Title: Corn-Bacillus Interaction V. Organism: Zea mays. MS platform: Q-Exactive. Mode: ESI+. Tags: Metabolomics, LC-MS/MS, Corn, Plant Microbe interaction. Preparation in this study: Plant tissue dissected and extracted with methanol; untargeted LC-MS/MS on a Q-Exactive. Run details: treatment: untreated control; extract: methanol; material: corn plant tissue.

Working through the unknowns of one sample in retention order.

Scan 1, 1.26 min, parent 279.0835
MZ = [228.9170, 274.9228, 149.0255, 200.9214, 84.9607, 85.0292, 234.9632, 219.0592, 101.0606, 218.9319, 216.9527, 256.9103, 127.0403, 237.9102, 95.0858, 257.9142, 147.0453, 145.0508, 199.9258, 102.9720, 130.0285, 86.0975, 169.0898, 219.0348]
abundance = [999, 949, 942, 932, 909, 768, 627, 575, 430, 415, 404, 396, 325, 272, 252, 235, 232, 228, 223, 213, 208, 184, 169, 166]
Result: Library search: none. No formula scored well. By mass alone: 101.0606 C5H9O2+, 95.0858 C7H11+, 85.0292 C4H5O2+.

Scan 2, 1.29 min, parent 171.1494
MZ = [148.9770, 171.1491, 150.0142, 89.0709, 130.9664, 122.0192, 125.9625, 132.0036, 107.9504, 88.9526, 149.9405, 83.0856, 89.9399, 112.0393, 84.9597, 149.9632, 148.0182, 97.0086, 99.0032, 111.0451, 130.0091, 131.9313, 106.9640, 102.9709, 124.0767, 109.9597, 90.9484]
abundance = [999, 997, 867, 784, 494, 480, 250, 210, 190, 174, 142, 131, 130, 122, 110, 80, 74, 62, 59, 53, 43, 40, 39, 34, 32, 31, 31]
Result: Ion formula probably C9H19N2O+. This scan alone may not settle the call. Some main peaks are unassigned, so the spectrum may be mixed.

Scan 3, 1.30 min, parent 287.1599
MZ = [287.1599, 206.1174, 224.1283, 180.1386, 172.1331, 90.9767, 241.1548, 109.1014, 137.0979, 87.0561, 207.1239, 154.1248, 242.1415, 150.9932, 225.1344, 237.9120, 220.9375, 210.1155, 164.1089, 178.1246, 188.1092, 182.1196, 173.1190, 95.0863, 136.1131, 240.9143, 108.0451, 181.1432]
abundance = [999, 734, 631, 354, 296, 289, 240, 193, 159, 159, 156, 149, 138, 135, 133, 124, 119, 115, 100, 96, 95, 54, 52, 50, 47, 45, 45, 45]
ann = ["C13H23N2O5+ precursor", "C12H16NO2+", "C12H18NO3+", "C11H18NO+", "C9H18NO2+", "", "C12H21N2O3+", "C8H13+", "", "C3H7N2O+", "C9H19O5+", "", "", "", "", "", "", "", "", "", "", "", "", "C7H11+", "C9H14N+", "", "C6H6NO+", ""]
Result: Likely formula C13H22N2O5 ([M+H]+, ion C13H23N2O5+). This scan alone may not settle the call.

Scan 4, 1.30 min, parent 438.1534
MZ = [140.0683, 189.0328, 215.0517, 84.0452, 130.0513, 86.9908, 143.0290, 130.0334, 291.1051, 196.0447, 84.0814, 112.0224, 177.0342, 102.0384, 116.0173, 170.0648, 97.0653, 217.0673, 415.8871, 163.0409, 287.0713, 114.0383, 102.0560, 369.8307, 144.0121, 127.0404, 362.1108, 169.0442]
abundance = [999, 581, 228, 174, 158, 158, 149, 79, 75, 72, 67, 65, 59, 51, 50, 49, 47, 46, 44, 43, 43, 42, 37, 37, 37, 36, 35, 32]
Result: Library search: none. No formula scored well. By mass alone: 84.0814 C5H10N+, 84.0452 C4H6NO+. Possible markers: 84.0452 (glutamate or glutamine fragment).

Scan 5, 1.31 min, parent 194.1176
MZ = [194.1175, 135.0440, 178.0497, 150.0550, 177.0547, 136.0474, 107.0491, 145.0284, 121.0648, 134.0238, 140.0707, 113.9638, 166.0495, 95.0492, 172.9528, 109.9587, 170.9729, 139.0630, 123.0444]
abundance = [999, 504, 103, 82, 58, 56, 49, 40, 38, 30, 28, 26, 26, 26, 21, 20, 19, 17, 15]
ann = ["C11H16NO2+ precursor", "C8H7O2+", "", "C8H8NO2+", "", "", "C7H7O+", "", "C8H9O+", "", "C7H10NO2+", "", "", "C6H7O+", "", "", "", "", ""]
Result: Likely formula C11H15NO2 ([M+H]+, ion C11H16NO2+).

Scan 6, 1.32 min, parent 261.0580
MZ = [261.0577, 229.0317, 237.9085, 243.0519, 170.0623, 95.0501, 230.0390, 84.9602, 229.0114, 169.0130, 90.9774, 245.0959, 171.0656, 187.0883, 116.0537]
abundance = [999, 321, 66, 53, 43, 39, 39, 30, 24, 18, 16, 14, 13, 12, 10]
ann = ["C8H14NaO8+ precursor", "C7H10NaO7+", "", "", "", "C6H7O+", "", "", "", "C7H5O5+", "", "", "", "", ""]
Result: Likely formula C8H14O8 ([M+Na]+, ion C8H14NaO8+).
Structure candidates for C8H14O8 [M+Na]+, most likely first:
- 0.15 COC1(C(=O)O)OC(CO)C(O)C(O)C1O
- 0.05 COC(C(O)C(=O)O)C(OC)C(O)C(=O)O (in silico)
- 0.80 other

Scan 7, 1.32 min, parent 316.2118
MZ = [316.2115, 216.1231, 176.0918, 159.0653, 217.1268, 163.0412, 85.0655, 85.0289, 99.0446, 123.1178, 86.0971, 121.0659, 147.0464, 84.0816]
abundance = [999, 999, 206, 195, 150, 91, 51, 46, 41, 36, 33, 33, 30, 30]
ann = ["C16H30NO5+ precursor", "C10H18NO4+", "C7H14NO4+", "C7H11O4+", "", "", "C5H9O+", "C4H5O2+", "C5H7O2+", "", "", "", "", ""]
Result: Tentatively COC(=O)CCC(=O)OCCN1C(C)(C)CC(O)CC1(C)C (C16H29NO5, [M+H]+).
Structure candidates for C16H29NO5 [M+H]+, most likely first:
- 0.63 COC(=O)CCC(=O)OCCN1C(C)(C)CC(O)CC1(C)C
- 0.06 C=C(CC(=O)OC)OOCCN1C(C)(C)CC(O)CC1(C)C
- 0.03 COC(=O)CCC(=O)OCCN1C(C)(C)CCC(O)C1(C)C
- 0.28 other

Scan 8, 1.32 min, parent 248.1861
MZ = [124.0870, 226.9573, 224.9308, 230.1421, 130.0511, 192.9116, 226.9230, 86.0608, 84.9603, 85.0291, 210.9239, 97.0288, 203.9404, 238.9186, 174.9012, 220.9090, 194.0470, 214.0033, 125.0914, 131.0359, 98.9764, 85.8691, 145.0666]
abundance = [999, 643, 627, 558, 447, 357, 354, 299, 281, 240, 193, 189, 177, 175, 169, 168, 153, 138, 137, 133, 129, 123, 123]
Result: Ion formula probably C12H26NO4+. The call may need more than this one scan.

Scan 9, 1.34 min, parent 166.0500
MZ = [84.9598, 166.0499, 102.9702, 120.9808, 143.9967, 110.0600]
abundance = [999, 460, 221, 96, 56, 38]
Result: Reads as calcium adduct ion (CaC2H12N3O3+).

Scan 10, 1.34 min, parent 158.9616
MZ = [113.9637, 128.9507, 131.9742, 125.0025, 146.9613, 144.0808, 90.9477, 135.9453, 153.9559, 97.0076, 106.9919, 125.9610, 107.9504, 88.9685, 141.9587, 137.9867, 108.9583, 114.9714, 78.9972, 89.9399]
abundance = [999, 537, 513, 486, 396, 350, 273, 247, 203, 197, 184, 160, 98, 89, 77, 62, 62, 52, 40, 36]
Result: Reads as inorganic or metal-containing ion.

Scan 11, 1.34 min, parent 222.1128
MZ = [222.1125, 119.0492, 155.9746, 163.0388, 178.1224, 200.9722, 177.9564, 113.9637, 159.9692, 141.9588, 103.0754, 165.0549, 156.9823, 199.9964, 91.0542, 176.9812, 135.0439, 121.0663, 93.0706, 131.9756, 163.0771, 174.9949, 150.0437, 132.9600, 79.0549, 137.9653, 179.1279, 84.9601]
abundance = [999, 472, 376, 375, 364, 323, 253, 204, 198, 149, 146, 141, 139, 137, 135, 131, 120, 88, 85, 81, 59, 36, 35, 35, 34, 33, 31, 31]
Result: The ion is C12H16NO3+.

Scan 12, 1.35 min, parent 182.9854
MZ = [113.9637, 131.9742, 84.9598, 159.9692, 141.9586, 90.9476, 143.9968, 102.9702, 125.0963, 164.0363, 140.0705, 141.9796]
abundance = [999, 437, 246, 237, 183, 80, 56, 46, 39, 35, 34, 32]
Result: Reads as inorganic or metal-containing ion.

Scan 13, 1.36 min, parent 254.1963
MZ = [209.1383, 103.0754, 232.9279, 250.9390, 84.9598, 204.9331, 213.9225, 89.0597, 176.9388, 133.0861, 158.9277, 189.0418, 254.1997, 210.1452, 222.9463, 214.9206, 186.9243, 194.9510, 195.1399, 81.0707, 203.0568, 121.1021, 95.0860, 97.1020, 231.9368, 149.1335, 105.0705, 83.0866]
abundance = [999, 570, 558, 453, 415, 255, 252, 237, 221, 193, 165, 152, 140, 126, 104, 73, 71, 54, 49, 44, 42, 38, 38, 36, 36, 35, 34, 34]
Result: Ion formula probably C11H28NO5+. This scan alone may not settle the call. Some main peaks are unassigned, so the spectrum may be mixed.

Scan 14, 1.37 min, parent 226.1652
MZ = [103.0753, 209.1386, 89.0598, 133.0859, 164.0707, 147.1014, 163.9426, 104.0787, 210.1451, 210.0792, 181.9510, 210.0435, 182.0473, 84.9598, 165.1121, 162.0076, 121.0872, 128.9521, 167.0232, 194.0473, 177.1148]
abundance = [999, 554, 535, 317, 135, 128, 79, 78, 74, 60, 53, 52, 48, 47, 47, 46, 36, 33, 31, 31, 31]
ann = ["C5H11O2+ from *CCOCCOC", "C9H21O5+", "C4H9O2+", "C6H13O3+", "", "C7H15O3+ from *CCOCCOCCOC", "", "", "", "", "", "", "", "", "C7H17O4+", "", "", "", "", "", ""]
Result: Likely COCCOCCOCCOCCO (C9H20O5, [M+NH4]+). Class: Organooxygen compounds.
Structure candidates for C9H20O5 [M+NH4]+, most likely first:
- 0.80 COCCOCCOCCOCCO
- 0.20 other

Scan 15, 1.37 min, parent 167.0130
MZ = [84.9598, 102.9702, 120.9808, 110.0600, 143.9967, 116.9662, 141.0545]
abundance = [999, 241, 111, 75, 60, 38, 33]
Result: Reads as inorganic or metal-containing ion.

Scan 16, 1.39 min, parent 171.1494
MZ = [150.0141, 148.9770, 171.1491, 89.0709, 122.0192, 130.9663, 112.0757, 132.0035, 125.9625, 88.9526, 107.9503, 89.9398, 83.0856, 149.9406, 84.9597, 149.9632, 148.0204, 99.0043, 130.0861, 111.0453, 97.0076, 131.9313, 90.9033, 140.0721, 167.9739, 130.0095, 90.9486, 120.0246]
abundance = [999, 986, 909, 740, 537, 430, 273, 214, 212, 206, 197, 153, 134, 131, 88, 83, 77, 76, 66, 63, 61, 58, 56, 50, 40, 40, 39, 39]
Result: Ion formula probably C9H19N2O+. This scan alone may not settle the call. Some main peaks are unassigned, so the spectrum may be mixed.

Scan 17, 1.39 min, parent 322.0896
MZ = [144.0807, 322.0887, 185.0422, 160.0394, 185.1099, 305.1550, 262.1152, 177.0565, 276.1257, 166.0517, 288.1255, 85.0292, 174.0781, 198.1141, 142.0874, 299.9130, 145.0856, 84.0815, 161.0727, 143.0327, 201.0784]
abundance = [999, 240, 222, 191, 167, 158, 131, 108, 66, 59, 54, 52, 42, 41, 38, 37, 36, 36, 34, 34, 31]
ann = ["C10H10N+", "C13H17NNaO7+ precursor", "C6H10NaO5+", "C9H6NO2+", "", "", "", "C13H7N+•", "", "", "", "C4H5O2+", "", "", "", "", "", "", "", "", ""]
Result: Likely formula C13H17NO7 ([M+Na]+, ion C13H17NNaO7+). This scan alone may not settle the call.
Structure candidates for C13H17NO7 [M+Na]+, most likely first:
- 0.32 anthraniloyl-O-glucose, Nc1ccccc1C(=O)OC1OC(CO)C(O)C(O)C1O
- 0.07 O=C(O)c1ccccc1NC1OC(CO)C(O)C(O)C1O
- 0.61 other

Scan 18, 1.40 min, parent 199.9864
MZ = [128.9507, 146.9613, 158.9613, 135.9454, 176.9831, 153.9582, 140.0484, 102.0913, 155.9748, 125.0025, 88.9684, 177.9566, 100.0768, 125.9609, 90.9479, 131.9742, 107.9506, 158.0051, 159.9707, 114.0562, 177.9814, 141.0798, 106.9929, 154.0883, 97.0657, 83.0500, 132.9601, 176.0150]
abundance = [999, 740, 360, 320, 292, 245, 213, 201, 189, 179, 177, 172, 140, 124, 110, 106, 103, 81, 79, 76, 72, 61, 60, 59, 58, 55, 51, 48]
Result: Reads as inorganic or metal-containing ion.

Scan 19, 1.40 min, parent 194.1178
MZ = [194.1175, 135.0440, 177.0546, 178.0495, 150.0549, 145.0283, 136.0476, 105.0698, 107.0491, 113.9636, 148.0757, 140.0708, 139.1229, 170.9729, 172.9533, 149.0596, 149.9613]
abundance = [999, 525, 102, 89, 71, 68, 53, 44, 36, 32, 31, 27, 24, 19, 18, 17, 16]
ann = ["C11H16NO2+ precursor", "C8H7O2+", "", "", "C8H8NO2+", "", "", "C8H9+", "C7H7O+", "", "C9H10NO+", "C7H10NO2+", "", "", "", "", ""]
Result: Likely formula C11H15NO2 ([M+H]+, ion C11H16NO2+).
